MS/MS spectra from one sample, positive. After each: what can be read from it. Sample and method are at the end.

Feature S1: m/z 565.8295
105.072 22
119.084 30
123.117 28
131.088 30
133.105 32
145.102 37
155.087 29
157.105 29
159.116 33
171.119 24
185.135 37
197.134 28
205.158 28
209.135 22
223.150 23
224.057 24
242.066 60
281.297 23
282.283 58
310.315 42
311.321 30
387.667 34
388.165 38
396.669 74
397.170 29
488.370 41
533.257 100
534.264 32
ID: By mass alone: 145.102 C11H13+, 123.117 C9H15+. It comes off at 644 s.

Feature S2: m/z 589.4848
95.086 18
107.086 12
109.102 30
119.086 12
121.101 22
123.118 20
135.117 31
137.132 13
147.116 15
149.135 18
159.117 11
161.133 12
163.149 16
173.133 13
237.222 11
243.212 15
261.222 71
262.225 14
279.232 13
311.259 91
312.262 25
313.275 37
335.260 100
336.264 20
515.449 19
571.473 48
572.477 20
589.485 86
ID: Ion formula C37H65O5+; adduct and structure open. Likely class: Glycerolipids. It comes off at 627 s.
Annotated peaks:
- m/z 589.485 C37H65O5+ precursor
- m/z 571.473 C37H63O4+ loss of H2O
- m/z 311.259 C19H35O3+
- m/z 279.232 C18H31O2+
- m/z 261.222 C18H29O+
- m/z 237.222 C16H29O+
- m/z 173.133 C13H17+
- m/z 163.149 C12H19+
- m/z 161.133 C12H17+
- m/z 159.117 C12H15+
- m/z 137.132 C10H17+
- m/z 135.117 C10H15+
- m/z 123.118 C9H15+
- m/z 121.101 C9H13+
- m/z 119.086 C9H11+
- m/z 109.102 C8H13+
- m/z 107.086 C8H11+
- m/z 95.086 C7H11+

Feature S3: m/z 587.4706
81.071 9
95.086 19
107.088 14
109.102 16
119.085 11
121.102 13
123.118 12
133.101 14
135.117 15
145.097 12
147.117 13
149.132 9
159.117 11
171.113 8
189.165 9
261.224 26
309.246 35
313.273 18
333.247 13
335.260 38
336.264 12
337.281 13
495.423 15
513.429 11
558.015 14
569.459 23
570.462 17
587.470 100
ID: Mass differences fit H2O to 569.459. By mass alone: 171.113 C8H15N2O2+, 159.117 C12H15+, 149.132 C11H17+, 147.117 C11H15+, 145.097 C6H13N2O2+, 135.117 C10H15+, 133.101 C10H13+, 121.102 C9H13+, 119.085 C9H11+. It comes off at 607 s.

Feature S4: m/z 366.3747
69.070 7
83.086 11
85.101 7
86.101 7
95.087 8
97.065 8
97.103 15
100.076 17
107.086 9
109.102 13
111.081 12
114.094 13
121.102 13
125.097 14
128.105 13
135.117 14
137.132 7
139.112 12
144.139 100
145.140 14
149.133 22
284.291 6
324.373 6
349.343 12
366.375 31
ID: Ion formula C24H48NO+; adduct and structure open. It comes off at 622 s.
Annotated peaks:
- m/z 366.375 C24H48NO+ precursor
- m/z 149.133 C11H17+
- m/z 144.139 C8H18NO+
- m/z 139.112 C9H15O+
- m/z 137.132 C10H17+
- m/z 135.117 C10H15+
- m/z 125.097 C8H13O+
- m/z 121.102 C9H13+
- m/z 111.081 C7H11O+
- m/z 109.102 C8H13+
- m/z 107.086 C8H11+
- m/z 100.076 C5H10NO+
- m/z 97.065 C6H9O+
- m/z 85.101 C6H13+
- m/z 83.086 C6H11+
- m/z 69.070 C5H9+

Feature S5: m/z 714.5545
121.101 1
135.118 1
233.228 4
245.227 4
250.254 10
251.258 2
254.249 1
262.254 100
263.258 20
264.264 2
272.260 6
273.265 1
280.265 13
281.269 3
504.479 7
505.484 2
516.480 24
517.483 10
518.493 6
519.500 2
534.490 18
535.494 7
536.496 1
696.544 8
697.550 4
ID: Ion formula C40H76NO9+; adduct and structure open. It comes off at 601 s.

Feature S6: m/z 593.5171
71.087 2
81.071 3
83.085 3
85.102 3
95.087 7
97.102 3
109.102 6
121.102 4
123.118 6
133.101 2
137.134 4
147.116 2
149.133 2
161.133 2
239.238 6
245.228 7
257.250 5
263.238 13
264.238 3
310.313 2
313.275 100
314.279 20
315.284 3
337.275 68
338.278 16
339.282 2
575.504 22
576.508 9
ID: Ion formula C37H69O5+; adduct and structure open. It comes off at 638 s.

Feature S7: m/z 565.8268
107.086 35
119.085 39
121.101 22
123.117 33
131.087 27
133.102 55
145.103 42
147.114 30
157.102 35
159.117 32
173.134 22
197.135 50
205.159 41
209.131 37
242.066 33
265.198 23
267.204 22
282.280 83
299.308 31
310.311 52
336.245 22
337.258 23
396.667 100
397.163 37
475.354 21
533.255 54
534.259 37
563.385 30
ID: By mass alone: 159.117 C12H15+, 133.102 C10H13+, 123.117 C9H15+. It comes off at 642 s.

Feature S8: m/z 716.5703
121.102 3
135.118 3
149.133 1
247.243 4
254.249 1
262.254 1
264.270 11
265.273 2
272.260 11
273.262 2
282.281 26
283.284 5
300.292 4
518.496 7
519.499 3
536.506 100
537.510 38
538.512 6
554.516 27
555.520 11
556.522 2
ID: Ion formula C40H78NO9+; adduct and structure open. It comes off at 609 s.

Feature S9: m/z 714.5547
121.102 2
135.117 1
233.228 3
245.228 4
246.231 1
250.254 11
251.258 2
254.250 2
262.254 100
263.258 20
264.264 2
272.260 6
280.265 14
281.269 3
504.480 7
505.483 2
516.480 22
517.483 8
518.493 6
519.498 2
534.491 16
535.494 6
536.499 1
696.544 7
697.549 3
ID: Ion formula C40H76NO9+; adduct and structure open. It comes off at 602 s.

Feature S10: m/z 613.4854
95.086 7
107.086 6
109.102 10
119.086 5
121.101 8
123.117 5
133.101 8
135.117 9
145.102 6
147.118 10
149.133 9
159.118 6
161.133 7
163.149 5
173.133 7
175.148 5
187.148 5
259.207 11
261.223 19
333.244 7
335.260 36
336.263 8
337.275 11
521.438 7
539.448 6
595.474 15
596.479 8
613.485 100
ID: Ion formula C39H65O5+; adduct and structure open. It comes off at 610 s.
Annotated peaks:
- m/z 613.485 C39H65O5+ precursor
- m/z 596.479 C39H64O4+•
- m/z 595.474 C39H63O4+ loss of H2O
- m/z 539.448 C36H59O3+ loss of C3H6O2
- m/z 337.275 C21H37O3+
- m/z 187.148 C14H19+
- m/z 175.148 C13H19+
- m/z 173.133 C13H17+
- m/z 163.149 C12H19+
- m/z 161.133 C12H17+
- m/z 159.118 C12H15+
- m/z 149.133 C11H17+
- m/z 147.118 C11H15+
- m/z 145.102 C11H13+
- m/z 135.117 C10H15+
- m/z 133.101 C10H13+
- m/z 123.117 C9H15+
- m/z 121.101 C9H13+
- m/z 119.086 C9H11+
- m/z 109.102 C8H13+
- m/z 107.086 C8H11+
- m/z 95.086 C7H11+

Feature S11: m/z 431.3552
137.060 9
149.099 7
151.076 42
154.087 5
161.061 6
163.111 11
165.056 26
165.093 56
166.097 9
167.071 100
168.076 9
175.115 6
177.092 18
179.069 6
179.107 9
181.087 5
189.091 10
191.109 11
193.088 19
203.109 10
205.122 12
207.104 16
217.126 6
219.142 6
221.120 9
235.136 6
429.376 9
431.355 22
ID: By mass alone: 167.071 C9H11O3+, 154.087 C8H12NO2+, 137.060 C8H9O2+. It comes off at 641 s.

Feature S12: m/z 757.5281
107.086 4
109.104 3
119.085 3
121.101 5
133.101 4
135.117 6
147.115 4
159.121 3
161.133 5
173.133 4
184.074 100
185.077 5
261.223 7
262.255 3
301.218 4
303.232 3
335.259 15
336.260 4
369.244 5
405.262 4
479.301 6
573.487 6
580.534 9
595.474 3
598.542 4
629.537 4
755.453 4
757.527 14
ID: By mass alone: 135.117 C10H15+, 121.101 C9H13+. It comes off at 613 s.

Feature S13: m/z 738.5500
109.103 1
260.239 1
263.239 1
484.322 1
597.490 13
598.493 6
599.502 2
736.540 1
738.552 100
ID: Likely the lipid HexCer 34:1;O3 (C40H77NO9, [M+Na]+). Another ion of the same compound would help confirm this. It comes off at 607 s.
Annotated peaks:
- m/z 738.552 C40H77NNaO9+ precursor
- m/z 599.502 C37H68NaO4+
- m/z 597.490 C39H65O4+

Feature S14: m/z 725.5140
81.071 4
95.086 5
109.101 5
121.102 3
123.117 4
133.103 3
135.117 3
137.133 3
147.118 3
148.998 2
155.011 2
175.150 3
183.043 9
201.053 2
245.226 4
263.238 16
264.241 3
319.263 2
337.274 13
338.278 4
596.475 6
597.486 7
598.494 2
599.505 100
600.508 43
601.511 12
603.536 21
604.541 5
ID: Likely formula C41H73O8P ([M+H]+, ion C41H74O8P+). It comes off at 630 s.
Annotated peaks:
- m/z 603.536 C39H71O4+
- m/z 599.505 C39H67O4+
- m/z 337.274 C21H37O3+
- m/z 263.238 C18H31O+
- m/z 183.043 C5H12O5P+
- m/z 123.117 C9H15+
- m/z 109.101 C8H13+
- m/z 95.086 C7H11+
Chance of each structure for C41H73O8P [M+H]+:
- CCCCCC=CCC=CCCCCCCCC(=O)OCC(COP(=O)(O)OCC)OC(=O)CCCCCCCC=CCC=CCCCCC 30%
- CCC=CCC=CCC=CCCCCCCCCCC(=O)OC(COC(=O)CCCCCCCC=CCCCCCC)COP(=O)(O)OCC 9%
- other 61%

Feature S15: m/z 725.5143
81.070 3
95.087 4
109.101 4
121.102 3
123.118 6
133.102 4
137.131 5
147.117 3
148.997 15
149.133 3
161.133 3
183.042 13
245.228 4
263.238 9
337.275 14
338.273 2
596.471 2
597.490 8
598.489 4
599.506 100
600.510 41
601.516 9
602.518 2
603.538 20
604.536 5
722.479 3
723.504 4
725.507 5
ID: Tentatively CCCCCC=CCC=CCCCCCCCC(=O)OCC(COP(=O)(O)OCC)OC(=O)CCCCCCCC=CCC=CCCCCC or a related isomer (C41H73O8P, [M+H]+). It comes off at 604 s.
Annotated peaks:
- m/z 599.506 C39H67O4+
- m/z 597.490 C39H65O4+
- m/z 183.042 C5H12O5P+
- m/z 123.118 C9H15+
- m/z 109.101 C8H13+
Chance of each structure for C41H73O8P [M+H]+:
- CCCCCC=CCC=CCCCCCCCC(=O)OCC(COP(=O)(O)OCC)OC(=O)CCCCCCCC=CCC=CCCCCC 52%
- CCC=CCC=CCC=CCCCCCCCCCC(=O)OC(COC(=O)CCCCCCCC=CCCCCCC)COP(=O)(O)OCC 7%
- CCCCC=CCC=CCCCCCCCC(=O)OCC(COP(=O)(O)OCC)OC(=O)CCCCCCCC=CCC=CCCCCCC 3%
- other 38%

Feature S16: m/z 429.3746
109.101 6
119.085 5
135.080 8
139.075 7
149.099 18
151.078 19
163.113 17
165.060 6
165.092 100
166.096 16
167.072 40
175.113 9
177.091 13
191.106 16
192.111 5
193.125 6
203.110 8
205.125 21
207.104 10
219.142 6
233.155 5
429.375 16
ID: Tentative composition C29H49O2+. This scan alone may not settle the call. It comes off at 640 s.

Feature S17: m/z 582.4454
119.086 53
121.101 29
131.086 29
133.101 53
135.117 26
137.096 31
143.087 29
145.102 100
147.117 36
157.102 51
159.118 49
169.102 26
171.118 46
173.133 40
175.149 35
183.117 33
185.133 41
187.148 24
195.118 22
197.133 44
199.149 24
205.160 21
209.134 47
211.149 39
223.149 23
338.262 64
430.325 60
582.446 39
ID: By mass alone: 173.133 C13H17+, 171.118 C13H15+, 157.102 C12H13+, 147.117 C11H15+, 145.102 C11H13+, 137.096 C9H13O+, 135.117 C10H15+, 133.101 C10H13+, 131.086 C10H11+, 121.101 C9H13+, 119.086 C9H11+. It comes off at 632 s.

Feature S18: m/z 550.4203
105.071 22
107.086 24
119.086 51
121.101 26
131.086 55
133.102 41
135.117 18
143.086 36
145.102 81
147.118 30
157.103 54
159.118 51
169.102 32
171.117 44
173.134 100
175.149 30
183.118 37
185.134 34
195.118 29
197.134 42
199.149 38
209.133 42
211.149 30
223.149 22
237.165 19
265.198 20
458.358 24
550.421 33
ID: By mass alone: 171.117 C13H15+, 145.102 C11H13+, 135.117 C10H15+, 121.101 C9H13+, 119.086 C9H11+, 107.086 C8H11+. It comes off at 646 s.

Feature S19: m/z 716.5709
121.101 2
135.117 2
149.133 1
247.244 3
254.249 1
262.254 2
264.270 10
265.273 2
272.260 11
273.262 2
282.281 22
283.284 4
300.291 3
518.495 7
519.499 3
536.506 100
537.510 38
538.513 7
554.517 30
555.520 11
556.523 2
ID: Ion formula C40H78NO9+; adduct and structure open. It comes off at 607 s.

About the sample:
Source given for the study: food metagenome
Acquired on: maXis
Extract: ethanol-water
Material: food
Method: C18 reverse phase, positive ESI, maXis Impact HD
Project: GFOP - Food - Plate1-26;28
